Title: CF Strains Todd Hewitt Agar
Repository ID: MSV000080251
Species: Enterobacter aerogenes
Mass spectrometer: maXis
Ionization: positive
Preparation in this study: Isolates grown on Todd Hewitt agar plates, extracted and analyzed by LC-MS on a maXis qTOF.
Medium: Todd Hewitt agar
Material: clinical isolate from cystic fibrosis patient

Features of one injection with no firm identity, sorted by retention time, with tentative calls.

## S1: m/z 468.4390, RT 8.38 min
intense (> 50 %)	368.351 [C23H46NO2+] 311.292 [C20H39O2+] 468.437 [precursor]
moderate (10–50 %)	369.351 [C27H45+] 312.295 329.329 328.321 [C20H42NO2+] 140.073 102.092 [C5H12NO+] 354.344 94.056 180.955 84.081 [C5H10N+] 110.070 128.108 242.944 80.949 123.120
Best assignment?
Best ion formula, uncertain: C29H58NO3+. This scan alone may not settle the call.

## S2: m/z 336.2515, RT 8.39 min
intense (> 50 %)	224.127 [C12H18NO3+]
moderate (10–50 %)	336.251 [precursor] 225.132 155.107 [C9H15O2+] 123.085 97.100 [C7H13+] 152.112 109.101 [C8H13+] 171.011 109.063 136.114 165.820 154.094 249.903 160.111 [C11H14N+] 178.126 217.866
faint (≤ 10 %)	150.085
What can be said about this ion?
Best ion formula, uncertain: C20H34NO3+.

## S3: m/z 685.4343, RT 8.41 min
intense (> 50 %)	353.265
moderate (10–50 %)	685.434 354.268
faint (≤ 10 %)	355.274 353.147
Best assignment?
The ion is C42H63NaO4P+. This ion alone may not settle the call.

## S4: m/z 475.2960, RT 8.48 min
intense (> 50 %)	307.110 [C16H20O4P+] 251.045 [C12H12O4P+]
moderate (10–50 %)	363.169 [C20H28O4P+] 364.173 252.047 308.109
faint (≤ 10 %)	473.351 472.335 147.125 176.044 419.235 [C24H36O4P+] 305.109 305.724 201.050 421.230 168.982 366.169 184.022
What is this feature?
Best ion formula, uncertain: C28H44O4P+. Class: Organic phosphoric acids and derivatives.
Candidates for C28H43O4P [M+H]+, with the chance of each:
- CC(C)(C)CC(C)(C)c1ccc(OP(=O)(O)Oc2ccc(C(C)(C)CC(C)(C)C)cc2)cc1 (0.15)
- bis(2,4-ditert-butylphenyl) hydrogen phosphate, CC(C)(C)c1ccc(OP(=O)(O)Oc2ccc(C(C)(C)C)cc2C(C)(C)C)c(C(C)(C)C)c1 (0.05)
- bis(4-tert-butylphenyl) 2-ethylhexyl phosphate, CCCCC(CC)COP(=O)(Oc1ccc(C(C)(C)C)cc1)Oc1ccc(C(C)(C)C)cc1 (0.03)
- not listed (0.77)

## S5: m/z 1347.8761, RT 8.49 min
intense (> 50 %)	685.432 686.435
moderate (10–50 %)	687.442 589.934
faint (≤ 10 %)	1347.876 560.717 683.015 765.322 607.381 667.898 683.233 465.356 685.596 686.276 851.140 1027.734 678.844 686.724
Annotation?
Best ion formula, uncertain: C84H126NaO8P2+. This ion alone may not settle the call. Much of the strong signal is not assigned to this ion.

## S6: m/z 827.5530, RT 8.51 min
intense (> 50 %)	497.279 [C25H42N2O6P+]
moderate (10–50 %)	353.265 498.281
faint (≤ 10 %)	354.264 [C20H36NO4+] 575.503 316.149 [C11H27NO7P+] 690.654 163.040 352.928 166.115 566.523 258.183 [C17H24NO+] 149.133 [C11H17+] 359.136 162.928 340.341 371.174 376.204
Which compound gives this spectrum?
Tentatively the lipid PS 38:5 (C44H76NO10P, [M+NH4]+).

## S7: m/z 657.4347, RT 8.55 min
intense (> 50 %)	267.121 [C14H19O5+] 323.184 [C18H27O5+]
moderate (10–50 %)	527.296 [C31H43O7+] 324.187 433.187 [C23H29O8+] 415.172 [C23H27O7+] 268.124 416.177 471.237 [C27H35O7+] 489.243 [C27H37O8+] 107.049 [C7H7O+]
faint (≤ 10 %)	163.110 [C11H15O+] 259.169 [C17H23O2+] 583.351 201.090 [C13H13O2+] 149.060 [C9H9O2+] 472.241 379.245 [C22H35O5+]
Identity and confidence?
[M+H]+ of C39H60O8; best candidate, uncertain: CC(C)(C)c1cc(CCC(=O)OCC(CO)(CO)COC(=O)CCc2cc(C(C)(C)C)c(O)c(C(C)(C)C)c2)cc(C(C)(C)C)c1O. Class: Benzene and substituted derivatives.
Candidates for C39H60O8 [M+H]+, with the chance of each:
- CC(C)(C)c1cc(CCC(=O)OCC(CO)(CO)COC(=O)CCc2cc(C(C)(C)C)c(O)c(C(C)(C)C)c2)cc(C(C)(C)C)c1O (0.61)
- CC(C)(C)c1cc(CCC(=O)OCC(C)(COC(=O)CCc2cc(C(C)(C)C)c(O)c(C(C)(C)C)c2)C(O)O)cc(C(C)(C)C)c1O (0.07)
- not listed (0.32)

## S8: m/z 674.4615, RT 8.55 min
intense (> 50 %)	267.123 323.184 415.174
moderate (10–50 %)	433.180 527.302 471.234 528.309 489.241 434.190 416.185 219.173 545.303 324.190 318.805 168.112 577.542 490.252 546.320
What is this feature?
Likely CC(C)(C)c1cc(CCC(=O)OCC(CO)(CO)COC(=O)CCc2cc(C(C)(C)C)c(O)c(C(C)(C)C)c2)cc(C(C)(C)C)c1O (C39H60O8, [M+NH4]+).

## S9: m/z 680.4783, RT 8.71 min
intense (> 50 %)	607.390 [C38H56O4P+] 551.329 [C34H48O4P+] 608.395 663.451 [C42H64O4P+]
moderate (10–50 %)	495.264 [C30H40O4P+] 664.449 [C41H63NO4P+] 552.335 496.264 [C29H39NO4P+] 665.450 609.398 383.146 439.194 497.268
faint (≤ 10 %)	553.342 [C34H50O4P+] 300.853 109.117 344.132 665.544
What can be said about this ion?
Best ion formula, uncertain: C42H67NO4P+. Class: Organic phosphoric acids and derivatives.

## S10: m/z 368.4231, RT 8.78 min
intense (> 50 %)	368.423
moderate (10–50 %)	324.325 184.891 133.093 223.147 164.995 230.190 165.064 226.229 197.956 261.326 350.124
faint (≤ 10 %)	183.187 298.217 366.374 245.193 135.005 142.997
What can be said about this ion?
Best ion formula, uncertain: C25H54N+. This scan alone may not settle the call. Much of the strong signal is not assigned to this ion.

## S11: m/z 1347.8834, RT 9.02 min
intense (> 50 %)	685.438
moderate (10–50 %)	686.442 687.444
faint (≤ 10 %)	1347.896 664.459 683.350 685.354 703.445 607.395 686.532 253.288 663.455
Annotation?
Best ion formula, uncertain: C84H126NaO8P2+. This ion alone may not settle the call. Much of the strong signal is not assigned to this ion.

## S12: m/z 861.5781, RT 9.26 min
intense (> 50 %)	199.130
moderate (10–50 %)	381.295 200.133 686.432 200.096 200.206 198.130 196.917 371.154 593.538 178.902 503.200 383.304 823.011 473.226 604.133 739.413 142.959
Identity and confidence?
Best ion formula, uncertain: C48H82N2O9P+.

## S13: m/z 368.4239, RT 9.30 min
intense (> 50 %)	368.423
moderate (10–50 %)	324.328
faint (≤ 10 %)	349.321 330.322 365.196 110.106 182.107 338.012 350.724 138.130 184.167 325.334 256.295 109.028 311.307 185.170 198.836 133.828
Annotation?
Best ion formula, uncertain: C25H54N+. This scan alone may not settle the call.

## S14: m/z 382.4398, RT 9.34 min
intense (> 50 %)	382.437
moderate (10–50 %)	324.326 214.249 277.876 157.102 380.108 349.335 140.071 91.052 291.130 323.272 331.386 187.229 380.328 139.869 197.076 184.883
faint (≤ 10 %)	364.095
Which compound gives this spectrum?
Best ion formula, uncertain: C26H56N+. This scan alone may not settle the call. Much of the strong signal is not assigned to this ion.

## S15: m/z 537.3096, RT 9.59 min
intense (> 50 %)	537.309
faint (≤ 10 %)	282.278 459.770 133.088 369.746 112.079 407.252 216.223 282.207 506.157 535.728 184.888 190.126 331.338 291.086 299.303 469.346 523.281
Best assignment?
Best ion formula, uncertain: C31H47NaO4P+. This ion alone may not settle the call.

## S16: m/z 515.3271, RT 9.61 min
intense (> 50 %)	347.140 [C19H24O4P+] 403.202 [C23H32O4P+] 291.080
moderate (10–50 %)	404.207 459.265 [C27H40O4P+] 197.044 348.140 460.277 292.078 275.967 271.111 [C20H15O+] 286.969 374.185 405.209 256.267 403.314 198.040 403.256
Which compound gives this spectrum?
Ion C31H48O4P+, likely [M+H]+ of C31H47O4P; structure open. This scan alone may not settle the call.
Candidates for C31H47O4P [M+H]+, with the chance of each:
- CC(=O)CP(=O)(Oc1ccc(C(C)(C)C)cc1C(C)(C)C)Oc1ccc(C(C)(C)C)cc1C(C)(C)C (in silico) (0.05)
- CC(C)(C)c1cc2c(c(C(C)(C)C)c1)OP(=O)(O)Oc1c(cc(C(C)(C)C)cc1C(C)(C)C)CCC2 (0.05)
- not listed (0.90)

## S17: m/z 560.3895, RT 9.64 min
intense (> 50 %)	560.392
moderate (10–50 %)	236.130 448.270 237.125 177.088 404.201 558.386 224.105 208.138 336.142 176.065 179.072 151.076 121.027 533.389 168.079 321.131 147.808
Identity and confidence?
Best ion formula, uncertain: C31H55NNaO6+. This scan alone may not settle the call.

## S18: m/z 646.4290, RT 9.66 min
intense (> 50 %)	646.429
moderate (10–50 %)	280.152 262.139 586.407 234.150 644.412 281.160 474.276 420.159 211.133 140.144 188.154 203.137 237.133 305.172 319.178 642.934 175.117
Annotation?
Precursor loses C2H4O2 to 586.407. Fragments with one fitting formula: 140.144 C9H18N+. Formula: undetermined. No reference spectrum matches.

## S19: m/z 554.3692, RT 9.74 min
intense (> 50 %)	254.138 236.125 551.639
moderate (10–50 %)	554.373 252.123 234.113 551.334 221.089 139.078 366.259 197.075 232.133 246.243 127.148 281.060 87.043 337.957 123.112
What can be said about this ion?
Fragments with one fitting formula: 127.148 C9H19+, 87.043 C4H7O2+. Formula: undetermined. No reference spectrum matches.

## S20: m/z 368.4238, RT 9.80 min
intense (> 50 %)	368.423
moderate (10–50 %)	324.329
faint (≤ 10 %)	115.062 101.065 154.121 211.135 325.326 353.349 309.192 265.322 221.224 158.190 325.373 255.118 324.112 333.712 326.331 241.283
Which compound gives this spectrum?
Best ion formula, uncertain: C25H54N+. This scan alone may not settle the call.

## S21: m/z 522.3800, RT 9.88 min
intense (> 50 %)	149.024
moderate (10–50 %)	130.157 132.103 [C6H14NO2+] 167.037 86.097 [C5H12N+] 150.027 269.216 131.003 123.116 [C9H15+] 113.132 [C8H17+] 121.098 270.320 503.483 125.096 [C8H13O+]
faint (≤ 10 %)	414.260 413.252 481.557 133.104
Best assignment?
Best ion formula, uncertain: C30H52NO6+.

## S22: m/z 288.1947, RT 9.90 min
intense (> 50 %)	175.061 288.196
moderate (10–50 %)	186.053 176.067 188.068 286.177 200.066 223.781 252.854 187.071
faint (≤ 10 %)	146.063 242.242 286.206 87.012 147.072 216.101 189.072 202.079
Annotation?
The ion is C18H26NO2+. This scan alone may not settle the call.

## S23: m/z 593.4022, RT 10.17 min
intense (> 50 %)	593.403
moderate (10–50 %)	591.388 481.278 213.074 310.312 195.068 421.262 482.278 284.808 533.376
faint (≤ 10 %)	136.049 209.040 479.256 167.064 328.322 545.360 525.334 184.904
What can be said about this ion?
Best ion formula, uncertain: C32H58NaO8+. This scan alone may not settle the call.

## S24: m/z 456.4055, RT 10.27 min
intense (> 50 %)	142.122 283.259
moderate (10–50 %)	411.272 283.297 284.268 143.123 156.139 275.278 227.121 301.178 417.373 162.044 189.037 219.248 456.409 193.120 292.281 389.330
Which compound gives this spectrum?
Best ion formula, uncertain: C27H54NO4+.

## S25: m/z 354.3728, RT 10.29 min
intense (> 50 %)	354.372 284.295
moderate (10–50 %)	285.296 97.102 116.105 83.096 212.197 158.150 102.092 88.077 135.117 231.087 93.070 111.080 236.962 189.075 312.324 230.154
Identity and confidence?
Ion C23H48NO+, likely [M+H]+ of C23H47NO; structure open.
